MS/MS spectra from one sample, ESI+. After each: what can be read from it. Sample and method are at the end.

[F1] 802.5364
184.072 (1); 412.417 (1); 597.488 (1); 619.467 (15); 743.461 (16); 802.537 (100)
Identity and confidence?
Likely the lipid PC 36:5 (C44H78NO8P, [M+Na]+). Estimated probability 0.86. It comes off at 338 s.
Peaks: 597.488: C39H65O4+ | 743.461: C41H69NaO8P+ loss of C3H9N | 802.537: C44H78NNaO8P+ (precursor)

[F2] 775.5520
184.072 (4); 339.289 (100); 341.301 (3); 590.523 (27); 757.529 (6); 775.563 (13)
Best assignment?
Best ion formula, uncertain: C42H80O10P+. It comes off at 343 s.
Peaks: 339.289: C21H39O3+ | 590.523: C38H70O4+•

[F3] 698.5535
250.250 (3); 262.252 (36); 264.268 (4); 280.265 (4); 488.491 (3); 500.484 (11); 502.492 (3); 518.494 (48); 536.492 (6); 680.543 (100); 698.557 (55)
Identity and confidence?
Tentatively the lipid HexCer 34:2;O2 (C40H75NO8, [M+H]+). Estimated probability 0.52. It comes off at 338 s.
Peaks: 262.252: C18H32N+ | 518.494: C34H64NO2+ | 680.543: C40H74NO7+ loss of H2O | 698.557: C40H76NO8+ (precursor)

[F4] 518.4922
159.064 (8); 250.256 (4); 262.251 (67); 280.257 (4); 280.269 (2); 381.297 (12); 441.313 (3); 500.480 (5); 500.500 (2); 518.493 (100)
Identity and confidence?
Likely formula C34H65NO3 ([M+H-H2O]+, ion C34H64NO2+). A better scan would help confirm this. Estimated probability 0.93. It comes off at 380 s.
Peaks: 262.251: C18H32N+ | 500.480: C34H62NO+ loss of H2O | 518.493: C34H64NO2+ (precursor)

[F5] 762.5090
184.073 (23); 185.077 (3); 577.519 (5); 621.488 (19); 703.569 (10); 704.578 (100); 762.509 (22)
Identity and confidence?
Composition C43H73NO8P+; not identified further. Some main peaks are unassigned, so the spectrum may be mixed. It comes off at 343 s.

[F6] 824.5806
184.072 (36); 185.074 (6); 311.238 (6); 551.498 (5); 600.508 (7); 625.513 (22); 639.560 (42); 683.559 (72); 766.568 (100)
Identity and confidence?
Best ion formula, uncertain: C46H83NO9P+. Estimated probability 0.74. It comes off at 381 s.
Peaks: 184.072: C5H15NO4P+ | 600.508: C35H71NO4P+ | 683.559: C44H75O5+ | 766.568: C44H81NO7P+ loss of C2H2O2

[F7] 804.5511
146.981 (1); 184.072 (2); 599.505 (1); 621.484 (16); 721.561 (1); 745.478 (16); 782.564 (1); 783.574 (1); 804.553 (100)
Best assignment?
Likely formula C44H80NO8P ([M+Na]+, ion C44H80NNaO8P+). Likely class: Glycerophospholipids. Estimated probability 0.74. It comes off at 369 s.
Peaks: 146.981: C2H5NaO4P+ | 745.478: C41H71NaO8P+ loss of C3H9N | 804.553: C44H80NNaO8P+ (precursor)

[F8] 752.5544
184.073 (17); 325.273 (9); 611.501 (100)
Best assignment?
Best ion formula, uncertain: C43H79NO7P+. It comes off at 368 s.
Peaks: 184.073: C5H15NO4P+ | 325.273: C20H37O3+

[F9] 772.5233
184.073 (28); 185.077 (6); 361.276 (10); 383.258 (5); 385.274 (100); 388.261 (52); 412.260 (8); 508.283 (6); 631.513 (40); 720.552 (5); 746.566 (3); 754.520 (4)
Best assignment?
Best ion formula, uncertain: C45H75NO7P+. A better scan would help confirm this. Estimated probability 0.70. It comes off at 374 s.
Peaks: 184.073: C5H15NO4P+ | 361.276: C26H35N+• | 383.258: C25H35O3+ | 385.274: C25H37O3+ | 508.283: C27H43NO6P+

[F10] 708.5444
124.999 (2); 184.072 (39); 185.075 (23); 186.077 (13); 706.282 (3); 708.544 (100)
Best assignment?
Likely the lipid PC 30:0 (C38H76NO8P, [M+H]+). The selected precursor is its M+2 isotope peak. Estimated probability 0.88. It comes off at 350 s.

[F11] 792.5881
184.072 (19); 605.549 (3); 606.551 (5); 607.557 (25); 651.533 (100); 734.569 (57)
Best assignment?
Tentatively the lipid PC O-38:6 (C46H82NO7P, [M+H]+). A better scan would help confirm this. Estimated probability 0.70. It comes off at 386 s.
Peaks: 184.072: C5H15NO4P+

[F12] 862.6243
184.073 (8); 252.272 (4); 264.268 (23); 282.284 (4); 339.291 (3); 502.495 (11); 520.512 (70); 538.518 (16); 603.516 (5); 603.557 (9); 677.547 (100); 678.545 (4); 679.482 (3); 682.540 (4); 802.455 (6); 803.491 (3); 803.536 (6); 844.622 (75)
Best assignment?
Composition C46H88NO13+; not identified further. A better scan would help confirm this. It comes off at 354 s.

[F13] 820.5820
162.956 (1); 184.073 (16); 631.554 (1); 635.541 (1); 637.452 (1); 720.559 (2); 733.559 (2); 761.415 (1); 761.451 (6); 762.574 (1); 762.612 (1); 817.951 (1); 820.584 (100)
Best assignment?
Best ion formula, uncertain: C47H83NO8P+. Estimated probability 0.82. It comes off at 367 s.
Peaks: 184.073: C5H15NO4P+ | 720.559: C46H74NO5+ | 762.574: C45H81NO6P+ loss of C2H2O2 | 820.584: C47H83NO8P+ (precursor)

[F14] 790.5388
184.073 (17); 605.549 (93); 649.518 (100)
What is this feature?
Best ion formula, uncertain: C45H77NO8P+. Likely class: Glycerophospholipids. Estimated probability 0.89. It comes off at 381 s.
Peaks: 184.073: C5H15NO4P+ | 605.549: C39H73O4+ | 649.518: C43H69O4+

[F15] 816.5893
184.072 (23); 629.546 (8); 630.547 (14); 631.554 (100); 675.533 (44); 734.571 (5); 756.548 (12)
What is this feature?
Likely formula C48H82NO7P ([M+H]+, ion C48H83NO7P+). A better scan would help confirm this. Estimated probability 0.77. It comes off at 387 s.
Peaks: 184.072: C5H15NO4P+ | 629.546: C41H73O4+ | 630.547: C40H72NO4+

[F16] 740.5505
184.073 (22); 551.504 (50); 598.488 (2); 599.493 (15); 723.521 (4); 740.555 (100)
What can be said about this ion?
Formula candidates: C44H75N3O4P+ 0.10. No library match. It comes off at 353 s.

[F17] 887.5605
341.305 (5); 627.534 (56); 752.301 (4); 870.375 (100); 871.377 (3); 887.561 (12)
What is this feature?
Composition C47H84O13P+; not identified further. Some main peaks are unassigned, so the spectrum may be mixed. It comes off at 360 s.

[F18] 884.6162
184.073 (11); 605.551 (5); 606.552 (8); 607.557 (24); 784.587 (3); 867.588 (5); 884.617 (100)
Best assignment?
Tentatively the lipid PC 44:9 (C52H86NO8P, [M+H]+). Estimated probability 0.64. It comes off at 382 s.
Peaks: 184.073: C5H15NO4P+ | 605.551: C39H73O4+ | 867.588: C52H84O8P+ loss of NH3 | 884.617: C52H87NO8P+ (precursor)

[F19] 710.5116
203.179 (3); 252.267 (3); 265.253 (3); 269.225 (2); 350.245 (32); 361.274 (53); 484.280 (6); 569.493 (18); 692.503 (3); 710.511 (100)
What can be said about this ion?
Best ion formula, uncertain: C40H73NO7P+. It comes off at 378 s.
Peaks: 203.179: C15H23+ | 252.267: C17H34N+ | 265.253: C18H33O+ | 350.245: C17H37NO4P+ | 361.274: C23H37O3+ | 484.280: C25H43NO6P+ | 569.493: C38H65O3+ | 692.503: C40H71NO6P+ loss of H2O | 710.511: C40H73NO7P+ (precursor)

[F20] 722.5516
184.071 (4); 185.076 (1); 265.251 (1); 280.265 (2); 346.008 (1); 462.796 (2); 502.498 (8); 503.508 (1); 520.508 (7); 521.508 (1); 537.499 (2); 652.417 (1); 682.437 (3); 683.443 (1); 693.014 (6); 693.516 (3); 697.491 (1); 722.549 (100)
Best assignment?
Likely the lipid PC O-34:4 (C42H78NO7P, [M+H-H2O]+). It comes off at 345 s.

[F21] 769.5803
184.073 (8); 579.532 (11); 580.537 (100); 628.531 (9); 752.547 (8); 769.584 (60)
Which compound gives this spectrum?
Best ion formula, uncertain: C40H83NO10P+. The selected precursor is its M+1 isotope peak. It comes off at 386 s.

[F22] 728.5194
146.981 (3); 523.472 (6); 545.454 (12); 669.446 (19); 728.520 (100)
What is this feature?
Likely formula C38H76NO8P ([M+Na]+, ion C38H76NNaO8P+). Likely class: Glycerophospholipids. Estimated probability 0.75. It comes off at 350 s.
Peaks: 146.981: C2H5NaO4P+ | 523.472: C33H63O4+ | 669.446: C35H67NaO8P+ loss of C3H9N | 728.520: C38H76NNaO8P+ (precursor)

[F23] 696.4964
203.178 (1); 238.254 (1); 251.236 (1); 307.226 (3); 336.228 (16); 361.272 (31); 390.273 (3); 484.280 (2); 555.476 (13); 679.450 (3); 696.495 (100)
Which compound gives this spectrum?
Tentatively the lipid PE O-34:5 (C39H70NO7P, [M+H]+). Estimated probability 0.54. It comes off at 361 s.
Peaks: 251.236: C17H31O+ | 307.226: C19H31O3+ | 336.228: C16H35NO4P+ | 361.272: C23H37O3+ | 484.280: C25H43NO6P+ | 555.476: C37H63O3+ | 696.495: C39H71NO7P+ (precursor)

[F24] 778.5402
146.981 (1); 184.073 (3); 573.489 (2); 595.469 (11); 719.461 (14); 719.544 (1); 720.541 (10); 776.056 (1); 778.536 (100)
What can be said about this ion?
Likely the lipid PC 36:6 (C44H76NO8P, [M+H]+). Estimated probability 0.75. It comes off at 338 s.
Peaks: 184.073: C5H15NO4P+ | 573.489: C37H65O4+ | 719.461: C41H68O8P+ loss of C3H9N | 778.536: C44H77NO8P+ (precursor)

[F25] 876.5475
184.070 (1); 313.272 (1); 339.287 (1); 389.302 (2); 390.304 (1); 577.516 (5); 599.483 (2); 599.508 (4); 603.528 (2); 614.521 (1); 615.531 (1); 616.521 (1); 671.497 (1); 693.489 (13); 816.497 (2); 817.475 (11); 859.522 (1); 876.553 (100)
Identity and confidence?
Likely formula C50H80NO8P ([M+Na]+, ion C50H80NNaO8P+). Estimated probability 0.83. It comes off at 339 s.
Peaks: 313.272: C19H37O3+ | 693.489: C47H65O4+ | 816.497: C47H72NNaO7P+ loss of C3H8O | 817.475: C47H71NaO8P+ loss of C3H9N | 859.522: C50H77NaO8P+ loss of NH3 | 876.553: C50H80NNaO8P+ (precursor)

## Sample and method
Source: Mus musculus
Method: QTOF positive mode
Treatment: BSA (control)
Genotype: wild type
Material: macrophages
Title: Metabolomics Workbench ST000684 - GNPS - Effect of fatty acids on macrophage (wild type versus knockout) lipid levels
